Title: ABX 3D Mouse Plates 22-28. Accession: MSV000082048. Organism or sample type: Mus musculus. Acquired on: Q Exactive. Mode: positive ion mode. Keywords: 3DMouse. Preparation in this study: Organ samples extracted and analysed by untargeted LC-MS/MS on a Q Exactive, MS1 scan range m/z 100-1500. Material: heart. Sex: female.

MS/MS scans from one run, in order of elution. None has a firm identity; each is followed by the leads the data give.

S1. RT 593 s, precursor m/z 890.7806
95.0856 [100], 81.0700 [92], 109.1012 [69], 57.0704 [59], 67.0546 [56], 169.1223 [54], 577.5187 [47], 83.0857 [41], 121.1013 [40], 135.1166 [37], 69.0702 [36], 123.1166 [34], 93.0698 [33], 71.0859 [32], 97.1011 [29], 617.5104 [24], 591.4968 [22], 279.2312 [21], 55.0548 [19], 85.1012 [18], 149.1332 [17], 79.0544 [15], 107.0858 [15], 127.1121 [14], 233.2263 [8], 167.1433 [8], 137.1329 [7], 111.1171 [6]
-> Likely formula C55H100O7 ([M+NH4]+, ion C55H104NO7+). Class: Glycerolipids.
Fragment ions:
- 591.4968: C37H67O5+
- 577.5187: C37H69O4+
- 279.2312: C18H31O2+
- 233.2263: C17H29+
- 169.1223: C10H17O2+
- 167.1433: C11H19O+
- 149.1332: C11H17+
- 137.1329: C10H17+
- 135.1166: C10H15+
- 127.1121: C8H15O+
- 123.1166: C9H15+
- 121.1013: C9H13+
- 111.1171: C8H15+
- 109.1012: C8H13+
- 107.0858: C8H11+
- 97.1011: C7H13+
- 95.0856: C7H11+
- 93.0698: C7H9+
- 85.1012: C6H13+
- 83.0857: C6H11+
- 81.0700: C6H9+
- 79.0544: C6H7+
- 71.0859: C5H11+
- 69.0702: C5H9+
- 67.0546: C5H7+
- 57.0704: C4H9+
- 55.0548: C4H7+

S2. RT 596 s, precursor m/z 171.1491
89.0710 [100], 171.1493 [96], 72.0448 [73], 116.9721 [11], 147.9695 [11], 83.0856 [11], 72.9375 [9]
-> [M+H]+ of C9H18N2O; best candidate, uncertain: 3-Cyclohexyl-1,1-dimethylurea, CN(C)C(=O)NC1CCCCC1.
Fragment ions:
- 171.1493: precursor
- 89.0710: C3H9N2O+
- 83.0856: C6H11+
- 72.0448: C3H6NO+
Possible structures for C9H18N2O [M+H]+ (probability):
- 3-Cyclohexyl-1,1-dimethylurea, CN(C)C(=O)NC1CCCCC1 (0.59)
- something else (0.41)

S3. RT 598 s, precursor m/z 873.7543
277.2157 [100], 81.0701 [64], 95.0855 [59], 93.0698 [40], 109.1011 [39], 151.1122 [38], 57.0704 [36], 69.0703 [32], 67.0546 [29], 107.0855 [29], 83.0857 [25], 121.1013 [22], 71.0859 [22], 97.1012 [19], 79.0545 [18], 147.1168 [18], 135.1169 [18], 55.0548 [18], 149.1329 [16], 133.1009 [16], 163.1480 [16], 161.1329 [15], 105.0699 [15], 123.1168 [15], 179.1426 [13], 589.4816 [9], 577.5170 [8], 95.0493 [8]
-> Ion formula probably C55H101O7+.
Fragment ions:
- 589.4816: C37H65O5+
- 577.5170: C37H69O4+
- 277.2157: C18H29O2+
- 179.1426: C12H19O+
- 163.1480: C12H19+
- 161.1329: C12H17+
- 151.1122: C10H15O+
- 149.1329: C11H17+
- 147.1168: C11H15+
- 135.1169: C10H15+
- 133.1009: C10H13+
- 123.1168: C9H15+
- 121.1013: C9H13+
- 109.1011: C8H13+
- 107.0855: C8H11+
- 105.0699: C8H9+
- 97.1012: C7H13+
- 95.0855: C7H11+
- 95.0493: C6H7O+
- 93.0698: C7H9+
- 83.0857: C6H11+
- 81.0701: C6H9+
- 79.0545: C6H7+
- 71.0859: C5H11+
- 69.0703: C5H9+
- 67.0546: C5H7+
- 57.0704: C4H9+
- 55.0548: C4H7+

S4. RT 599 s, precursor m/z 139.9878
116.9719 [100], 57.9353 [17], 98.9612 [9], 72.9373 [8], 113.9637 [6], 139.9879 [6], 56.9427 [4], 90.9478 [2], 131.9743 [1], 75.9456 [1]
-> Reads as inorganic or metal-containing ion.

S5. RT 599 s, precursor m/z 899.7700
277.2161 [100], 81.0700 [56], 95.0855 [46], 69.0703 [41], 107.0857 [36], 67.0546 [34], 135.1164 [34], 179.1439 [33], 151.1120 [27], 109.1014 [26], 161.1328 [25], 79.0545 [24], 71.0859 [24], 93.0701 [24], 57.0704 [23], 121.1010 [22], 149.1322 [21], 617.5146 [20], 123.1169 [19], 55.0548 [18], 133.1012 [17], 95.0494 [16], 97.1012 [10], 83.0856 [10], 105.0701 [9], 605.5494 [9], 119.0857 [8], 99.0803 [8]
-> Ion formula probably C57H103O7+. This ion alone may not settle the call.
Fragment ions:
- 617.5146: C39H69O5+
- 605.5494: C39H73O4+
- 277.2161: C18H29O2+
- 179.1439: C12H19O+
- 161.1328: C12H17+
- 151.1120: C10H15O+
- 149.1322: C11H17+
- 135.1164: C10H15+
- 133.1012: C10H13+
- 123.1169: C9H15+
- 121.1010: C9H13+
- 119.0857: C9H11+
- 109.1014: C8H13+
- 107.0857: C8H11+
- 105.0701: C8H9+
- 99.0803: C6H11O+
- 97.1012: C7H13+
- 95.0855: C7H11+
- 95.0494: C6H7O+
- 93.0701: C7H9+
- 83.0856: C6H11+
- 81.0700: C6H9+
- 79.0545: C6H7+
- 71.0859: C5H11+
- 69.0703: C5H9+
- 67.0546: C5H7+
- 57.0704: C4H9+
- 55.0548: C4H7+

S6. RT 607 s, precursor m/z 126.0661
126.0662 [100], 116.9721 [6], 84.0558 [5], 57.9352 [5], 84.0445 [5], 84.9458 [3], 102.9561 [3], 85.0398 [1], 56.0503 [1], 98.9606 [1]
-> Ion formula probably C5H8N3O+.

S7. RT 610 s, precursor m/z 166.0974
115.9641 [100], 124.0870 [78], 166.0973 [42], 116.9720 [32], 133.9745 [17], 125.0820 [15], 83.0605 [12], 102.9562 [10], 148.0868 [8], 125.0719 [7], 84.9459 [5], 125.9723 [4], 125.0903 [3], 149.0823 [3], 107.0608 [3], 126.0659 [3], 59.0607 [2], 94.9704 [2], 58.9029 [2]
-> The ion is C8H12N3O+. This scan alone may not settle the call.

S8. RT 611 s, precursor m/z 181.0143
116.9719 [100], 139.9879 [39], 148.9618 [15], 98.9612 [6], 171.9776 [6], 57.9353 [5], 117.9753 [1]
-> Reads as inorganic or metal-containing ion.

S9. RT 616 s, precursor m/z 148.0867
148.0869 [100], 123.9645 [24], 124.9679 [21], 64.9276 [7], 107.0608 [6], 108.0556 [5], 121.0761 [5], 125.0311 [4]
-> Ion formula probably C8H10N3+.

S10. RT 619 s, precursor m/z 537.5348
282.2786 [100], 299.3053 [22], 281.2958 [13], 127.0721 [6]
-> Likely N-[2-(hexadecanoylamino)ethyl]hexadecanamide, CCCCCCCCCCCCCCCC(=O)NCCNC(=O)CCCCCCCCCCCCCCC or a close isomer (C34H68N2O2, [M+H]+). Class: Fatty Acyls.
Fragment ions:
- 299.3053: C18H39N2O+
- 282.2786: C18H36NO+
- 281.2958: C18H37N2+
Possible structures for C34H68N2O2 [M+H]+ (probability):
- N-[2-(hexadecanoylamino)ethyl]hexadecanamide, CCCCCCCCCCCCCCCC(=O)NCCNC(=O)CCCCCCCCCCCCCCC (0.73)
- 2-hexyl-N-[2-(2-hexyldecanoylamino)ethyl]decanamide, CCCCCCCCC(CCCCCC)C(=O)NCCNC(=O)C(CCCCCC)CCCCCCCC (0.04)
- something else (0.23)

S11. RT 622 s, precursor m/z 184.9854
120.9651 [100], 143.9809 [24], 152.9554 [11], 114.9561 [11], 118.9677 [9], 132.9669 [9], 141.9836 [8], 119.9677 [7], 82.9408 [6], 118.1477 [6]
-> Reads as inorganic or metal-containing ion.

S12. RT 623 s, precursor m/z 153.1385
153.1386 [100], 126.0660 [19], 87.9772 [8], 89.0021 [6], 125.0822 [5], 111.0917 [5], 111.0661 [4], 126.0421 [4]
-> Ion formula probably C9H17N2+. This scan alone may not settle the call.

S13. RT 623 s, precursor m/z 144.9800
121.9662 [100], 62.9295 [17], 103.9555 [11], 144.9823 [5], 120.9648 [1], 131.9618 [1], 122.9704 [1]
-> Reads as inorganic or metal-containing ion. This scan alone may not settle the call.

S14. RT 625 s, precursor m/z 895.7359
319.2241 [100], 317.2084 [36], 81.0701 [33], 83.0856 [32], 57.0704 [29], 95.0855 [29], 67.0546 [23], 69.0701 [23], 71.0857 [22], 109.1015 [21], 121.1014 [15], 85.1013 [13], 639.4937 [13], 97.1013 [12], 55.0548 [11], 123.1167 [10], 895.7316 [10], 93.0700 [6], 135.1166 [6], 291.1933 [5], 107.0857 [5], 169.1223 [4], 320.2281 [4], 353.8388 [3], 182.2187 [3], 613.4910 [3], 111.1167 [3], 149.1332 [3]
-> Ion formula probably C55H100NaO7+.
Fragment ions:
- 895.7316: precursor
- 639.4937: C39H68NaO5+
- 319.2241: C18H32NaO3+
- 317.2084: C18H30NaO3+
- 291.1933: C16H28NaO3+
- 169.1223: C10H17O2+
- 135.1166: C10H15+
- 123.1167: C9H15+
- 121.1014: C9H13+
- 109.1015: C8H13+
- 107.0857: C8H11+
- 97.1013: C7H13+
- 95.0855: C7H11+
- 93.0700: C7H9+
- 85.1013: C6H13+
- 83.0856: C6H11+
- 81.0701: C6H9+
- 71.0857: C5H11+
- 69.0701: C5H9+
- 67.0546: C5H7+
- 57.0704: C4H9+
- 55.0548: C4H7+

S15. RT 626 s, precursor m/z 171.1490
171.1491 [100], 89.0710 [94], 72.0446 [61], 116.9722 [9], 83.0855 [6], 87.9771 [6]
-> [M+H]+ of C9H18N2O; best candidate, uncertain: 3-Cyclohexyl-1,1-dimethylurea, CN(C)C(=O)NC1CCCCC1.
Fragment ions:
- 171.1491: precursor
- 89.0710: C3H9N2O+
- 83.0855: C6H11+
- 72.0446: C3H6NO+
Possible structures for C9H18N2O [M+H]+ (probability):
- 3-Cyclohexyl-1,1-dimethylurea, CN(C)C(=O)NC1CCCCC1 (0.66)
- something else (0.34)
